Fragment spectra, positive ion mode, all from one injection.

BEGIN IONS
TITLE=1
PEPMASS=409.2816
57.073 3
207.112 5
224.141 5 C11H18N3O2+
290.188 2
308.198 33 C16H26N3O3+
356.270 3
374.246 25 C21H32N3O3+
392.256 100 C21H34N3O4+
END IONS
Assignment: Tentative composition C21H37N4O4+. (p = 0.89). Retention 54 s.
Candidates for C21H33N3O4 [M+NH4]+, with the chance of each: CC(C)(C)C(=O)Nc1cc(NC(=O)C(C)(C)C)c(O)c(NC(=O)C(C)(C)C)c1 (in silico) 0.17; not listed 0.83

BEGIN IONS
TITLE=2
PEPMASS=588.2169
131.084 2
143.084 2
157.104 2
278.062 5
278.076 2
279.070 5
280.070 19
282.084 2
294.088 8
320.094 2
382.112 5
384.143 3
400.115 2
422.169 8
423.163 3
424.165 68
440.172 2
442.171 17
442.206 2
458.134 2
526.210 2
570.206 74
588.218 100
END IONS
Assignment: Formula candidates: C24H40NNaO12P+ (score 0.63, explains 97%); C28H34N3O11+ (score 0.26, explains 92%); C32H34N3O6S+ (score 0.10, explains 95%). If right, neutral C24H40NO12P, [M+Na]+. Precursor loses H2O to 570.206. Retention 63 s.

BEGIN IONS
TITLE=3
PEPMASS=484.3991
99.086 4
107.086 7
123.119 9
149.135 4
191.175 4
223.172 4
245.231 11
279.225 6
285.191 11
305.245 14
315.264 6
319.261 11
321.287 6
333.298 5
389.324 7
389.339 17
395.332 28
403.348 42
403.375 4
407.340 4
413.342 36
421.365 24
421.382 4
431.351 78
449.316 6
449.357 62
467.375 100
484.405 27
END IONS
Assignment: Precursor loses NH3 to 467.375. By mass alone: 107.086 C8H11+. Retention 70 s.

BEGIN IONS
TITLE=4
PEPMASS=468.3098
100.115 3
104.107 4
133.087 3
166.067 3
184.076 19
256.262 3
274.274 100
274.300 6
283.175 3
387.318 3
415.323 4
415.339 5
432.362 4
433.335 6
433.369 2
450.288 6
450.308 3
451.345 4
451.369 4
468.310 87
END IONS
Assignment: Formula candidates: C29H42NO4+ (score 0.32, explains 47%); C22H47NO7P+ (score 0.08, explains 50%). Retention 73 s.

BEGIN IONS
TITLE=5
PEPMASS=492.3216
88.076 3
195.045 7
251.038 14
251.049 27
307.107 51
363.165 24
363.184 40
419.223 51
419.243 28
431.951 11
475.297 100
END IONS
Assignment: Tentative composition C28H47NO4P+. Retention 79 s.

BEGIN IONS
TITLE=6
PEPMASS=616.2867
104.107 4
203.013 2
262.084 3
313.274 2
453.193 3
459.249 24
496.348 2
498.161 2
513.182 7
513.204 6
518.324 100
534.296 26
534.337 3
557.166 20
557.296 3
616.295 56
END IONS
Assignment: Unassigned. Retention 103 s.

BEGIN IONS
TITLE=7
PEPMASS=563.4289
104.108 1
247.168 1 C14H24NaO2+
339.250 30 C18H36NaO4+
504.240 1
561.642 1
561.667 1
563.429 100 C32H60NaO6+ (precursor)
END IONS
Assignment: Tentative composition C32H60NaO6+. (p = 0.69). Retention 111 s.

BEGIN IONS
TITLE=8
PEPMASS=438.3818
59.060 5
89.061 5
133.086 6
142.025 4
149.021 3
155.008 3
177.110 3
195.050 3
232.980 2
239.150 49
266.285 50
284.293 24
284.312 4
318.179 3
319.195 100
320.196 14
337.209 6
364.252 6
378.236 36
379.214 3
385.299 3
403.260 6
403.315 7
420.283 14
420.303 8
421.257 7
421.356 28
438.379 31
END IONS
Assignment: Precursor loses NH3 to 421.356. By mass alone: 89.061 C4H9O2+. Retention 120 s.

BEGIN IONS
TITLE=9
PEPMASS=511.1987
104.108 1
184.074 5
295.192 1
390.977 2
453.678 1
455.136 36 C19H30NaO7P2+
493.356 3
509.563 1
509.587 1
511.199 100 C23H38NaO7P2+ (precursor)
END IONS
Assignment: Ion C23H38NaO7P2+, likely [M+Na]+ of C23H38O7P2; structure open. Another ion of the same compound would help confirm this. (p = 0.75). Retention 135 s.

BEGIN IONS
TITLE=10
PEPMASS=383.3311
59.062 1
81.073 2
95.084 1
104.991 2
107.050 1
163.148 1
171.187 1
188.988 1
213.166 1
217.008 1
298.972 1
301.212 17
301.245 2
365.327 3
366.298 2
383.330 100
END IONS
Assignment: Tentative composition C27H43O+. This spectrum alone may not be enough to confirm it. Retention 138 s.

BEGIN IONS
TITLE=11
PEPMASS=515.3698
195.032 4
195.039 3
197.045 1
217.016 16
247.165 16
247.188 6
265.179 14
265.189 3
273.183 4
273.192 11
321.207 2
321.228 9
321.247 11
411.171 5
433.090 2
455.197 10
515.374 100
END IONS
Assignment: Tentative composition C30H52NaO5+. A better scan would help confirm this. Retention 143 s.

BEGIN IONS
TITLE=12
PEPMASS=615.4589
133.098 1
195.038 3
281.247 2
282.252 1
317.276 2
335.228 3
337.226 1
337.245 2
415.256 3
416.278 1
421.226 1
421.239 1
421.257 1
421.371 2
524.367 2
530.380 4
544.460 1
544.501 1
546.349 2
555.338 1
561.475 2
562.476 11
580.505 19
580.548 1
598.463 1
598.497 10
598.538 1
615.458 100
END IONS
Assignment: Tentative composition C36H64NaO6+. Another ion of the same compound would help confirm this. Retention 144 s.

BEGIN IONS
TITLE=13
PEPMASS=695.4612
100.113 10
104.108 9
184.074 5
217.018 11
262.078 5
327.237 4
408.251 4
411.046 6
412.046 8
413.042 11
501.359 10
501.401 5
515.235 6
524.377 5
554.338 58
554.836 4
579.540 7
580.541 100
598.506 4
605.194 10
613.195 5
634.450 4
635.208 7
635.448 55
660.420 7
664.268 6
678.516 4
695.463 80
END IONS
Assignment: By mass alone: 104.108 C5H14NO+, 100.113 C6H14N+. Retention 152 s.

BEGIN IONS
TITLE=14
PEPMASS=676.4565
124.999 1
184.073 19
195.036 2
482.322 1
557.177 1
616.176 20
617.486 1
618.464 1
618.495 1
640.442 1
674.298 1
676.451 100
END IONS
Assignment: Tentative composition C35H67NO9P+. Retention 155 s.

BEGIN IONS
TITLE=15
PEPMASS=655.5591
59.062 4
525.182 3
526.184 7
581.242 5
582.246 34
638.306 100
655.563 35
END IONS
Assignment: Tentative composition C38H75N2O6+. Another ion of the same compound would help confirm this. Much of the strong signal is not assigned to this ion. Retention 175 s.

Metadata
Source: Homo sapiens
Study design: Plasma from patients with treatment-resistant depression undergoing electroconvulsive therapy was profiled by untargeted LC-MS. Samples were taken before the first ECT treatment and about 3 weeks later, before the tenth treatment, to look for biomarkers of treatment response.
Method: QTOF positive mode
Clinical group: treatment-resistant depression
Treatment: electroconvulsive therapy
Time: about 3 weeks, before tenth ECT
Material: blood plasma
Project: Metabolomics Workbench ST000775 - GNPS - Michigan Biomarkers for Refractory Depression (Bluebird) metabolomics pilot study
